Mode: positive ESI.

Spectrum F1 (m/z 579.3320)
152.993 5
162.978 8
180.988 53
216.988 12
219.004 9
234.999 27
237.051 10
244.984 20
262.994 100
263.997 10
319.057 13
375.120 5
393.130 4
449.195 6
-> Ion formula probably C28H52O10P+. A better scan would help confirm this. Estimated probability 0.63. tR 466 s.
Peak formulas, by exact mass: 162.978: C4H4O5P+; 180.988: C4H6O6P+; 216.988: C7H6O6P+; 219.004: C7H8O6P+; 234.999: C7H8O7P+; 237.051: C8H14O6P+; 244.984: C8H6O7P+; 262.994: C8H8O8P+; 393.130: C16H26O9P+; 449.195: C20H34O9P+
Chance of each structure for C28H51O10P [M+H]+: CCCCOC(=O)CC(C(=O)OCCCC)P(=O)(OCCCC)C(CC(=O)OCCCC)C(=O)OCCCC (in silico): 0.10; something else: 0.90

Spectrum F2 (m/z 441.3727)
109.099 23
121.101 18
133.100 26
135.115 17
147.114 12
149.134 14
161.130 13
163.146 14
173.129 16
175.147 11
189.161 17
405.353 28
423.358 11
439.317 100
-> Composition C30H49O2+; not identified further. A better scan would help confirm this. Much of the strong signal is not assigned to this ion. tR 477 s.

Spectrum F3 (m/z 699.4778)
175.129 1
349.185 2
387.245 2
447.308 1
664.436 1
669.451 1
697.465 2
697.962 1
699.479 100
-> Ion formula probably C40H68NaO8+. A better scan would help confirm this. tR 514 s.

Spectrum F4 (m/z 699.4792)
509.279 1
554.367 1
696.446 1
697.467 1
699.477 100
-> Ion formula probably C40H68NaO8+. A better scan would help confirm this. tR 515 s.

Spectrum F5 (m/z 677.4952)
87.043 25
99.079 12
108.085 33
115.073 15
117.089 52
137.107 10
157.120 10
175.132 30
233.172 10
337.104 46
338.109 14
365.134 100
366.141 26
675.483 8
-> Ion formula probably C40H69O8+. Another ion of the same compound would help confirm this. tR 518 s.

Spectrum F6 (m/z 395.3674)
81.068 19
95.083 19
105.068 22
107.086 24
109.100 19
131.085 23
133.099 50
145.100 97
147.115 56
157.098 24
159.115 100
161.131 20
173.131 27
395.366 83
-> Ion formula probably C29H47+. Another ion of the same compound would help confirm this. Much of the strong signal is not assigned to this ion. tR 531 s.

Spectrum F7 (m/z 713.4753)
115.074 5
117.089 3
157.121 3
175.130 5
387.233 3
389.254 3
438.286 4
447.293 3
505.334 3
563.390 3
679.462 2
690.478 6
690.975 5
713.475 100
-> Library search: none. Formula: undetermined. tR 539 s.

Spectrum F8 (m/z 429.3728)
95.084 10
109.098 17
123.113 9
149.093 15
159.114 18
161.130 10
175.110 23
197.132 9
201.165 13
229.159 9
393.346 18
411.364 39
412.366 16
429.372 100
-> Composition C29H49O2+; not identified further. A better scan would help confirm this. tR 542 s.

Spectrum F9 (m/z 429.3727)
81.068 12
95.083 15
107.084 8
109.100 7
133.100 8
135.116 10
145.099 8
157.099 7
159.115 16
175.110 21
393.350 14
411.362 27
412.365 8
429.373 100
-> [M+H]+ of C29H48O2; a weak lead is CCC(CCC(C)C1CCC2C3C(=O)C=C4CC(O)CCC4(C)C3CCC12C)C(C)C or something close to it. Likely class: Steroids and steroid derivatives. Estimated probability 0.51. tR 544 s.
Peak formulas, by exact mass: 81.068: C6H9+; 109.100: C8H13+; 133.100: C10H13+; 135.116: C10H15+; 393.350: C29H45+; 411.362: C29H47O+; 429.373: precursor
Chance of each structure for C29H48O2 [M+H]+: CCC(CCC(C)C1CCC2C3C(=O)C=C4CC(O)CCC4(C)C3CCC12C)C(C)C: 0.24; 6alpha-hydroxystigmast-4-en-3-one, CCC(CCC(C)C1CCC2C3CC(O)C4=CC(=O)CCC4(C)C3CCC12C)C(C)C: 0.10; CCC(CCC(C)C1CCC2C3C(C=O)=C4CC(O)CCC4(C)C3CCC12C)C(C)C: 0.05; something else: 0.61

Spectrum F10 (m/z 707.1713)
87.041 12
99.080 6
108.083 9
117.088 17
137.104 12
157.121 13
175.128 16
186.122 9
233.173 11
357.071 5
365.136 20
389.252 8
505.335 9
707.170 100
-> Likely siloxane background ion. A better scan would help confirm this. Estimated probability 0.93. tR 554 s.

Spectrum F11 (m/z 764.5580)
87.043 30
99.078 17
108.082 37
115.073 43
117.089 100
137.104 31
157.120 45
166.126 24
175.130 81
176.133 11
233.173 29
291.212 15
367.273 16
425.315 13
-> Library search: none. Formula: undetermined. Low-mass fragments fit 108.082 C7H10N+, 87.043 C4H7O2+. tR 556 s.

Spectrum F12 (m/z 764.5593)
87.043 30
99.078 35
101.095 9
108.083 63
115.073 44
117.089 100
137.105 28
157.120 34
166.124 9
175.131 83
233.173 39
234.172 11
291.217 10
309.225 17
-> Ion formula probably C44H79NO7P+. A better scan would help confirm this. tR 561 s.

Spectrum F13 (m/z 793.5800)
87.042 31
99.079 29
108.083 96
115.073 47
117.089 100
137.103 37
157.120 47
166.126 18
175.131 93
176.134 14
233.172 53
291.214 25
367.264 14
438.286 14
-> Ion formula probably C44H83NaO8P+. Another ion of the same compound would help confirm this. Much of the strong signal is not assigned to this ion. tR 572 s.

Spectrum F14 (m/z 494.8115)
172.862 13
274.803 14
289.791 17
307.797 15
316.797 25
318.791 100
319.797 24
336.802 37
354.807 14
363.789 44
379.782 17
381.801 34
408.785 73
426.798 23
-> Likely inorganic or metal-containing ion. Estimated probability 0.80. tR 602 s.

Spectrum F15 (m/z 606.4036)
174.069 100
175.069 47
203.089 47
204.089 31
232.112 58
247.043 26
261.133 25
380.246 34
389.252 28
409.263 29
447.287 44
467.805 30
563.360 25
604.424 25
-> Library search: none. Formula candidates: C34H56NO8+, score 0.13. tR 617 s.

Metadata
Organism or sample type: Homo sapiens
MS platform: maXis
Study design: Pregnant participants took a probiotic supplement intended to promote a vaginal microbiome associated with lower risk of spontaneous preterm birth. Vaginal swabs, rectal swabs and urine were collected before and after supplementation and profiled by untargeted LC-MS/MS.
Run details: clinical group: pregnant; material: rectal swab; method: C18 RP-UHPLC, positive, Bruker maXis Impact; treatment: after probiotic supplement
Project: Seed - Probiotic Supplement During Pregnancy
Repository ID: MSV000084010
